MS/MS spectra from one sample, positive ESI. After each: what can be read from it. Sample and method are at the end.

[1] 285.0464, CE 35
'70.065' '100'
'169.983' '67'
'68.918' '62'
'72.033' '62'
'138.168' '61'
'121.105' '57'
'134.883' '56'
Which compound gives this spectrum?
Ion formula probably C10H13N4O2S2+. Much of the strong signal is not assigned to this ion. Observed at 7.9 min.

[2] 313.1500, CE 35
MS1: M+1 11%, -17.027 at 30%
'70.065' '100' [C4H8N+]
'183.076' '15' [C8H11N2O3+]
'155.081' '9' [C7H11N2O2+]
'80.917' '5'
'112.061' '4'
Best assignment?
Ion C13H21N4O5+, likely [M+H]+ of C13H20N4O5; structure open. Observed at 7.9 min.

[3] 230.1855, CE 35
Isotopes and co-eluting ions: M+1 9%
'100.075' '100' [C5H10NO+]
'230.186' '41' [C11H24N3O2+ (precursor)]
'114.091' '6' [C6H12NO+]
'99.091' '6' [C5H11N2+]
'55.920' '4'
'157.982' '4'
Annotation?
Ion formula probably C11H24N3O2+. Observed at 7.9 min.

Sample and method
Organism: Homo sapiens
Acquired on: Obitrap ID-X Tribrid
Run details: time: 2-10 days (fresh, pre-placement); decomposition stage: Fresh; clinical group: deceased body donor; material: tibial bone; method: HILIC, positive ESI, metabolomics
Dataset: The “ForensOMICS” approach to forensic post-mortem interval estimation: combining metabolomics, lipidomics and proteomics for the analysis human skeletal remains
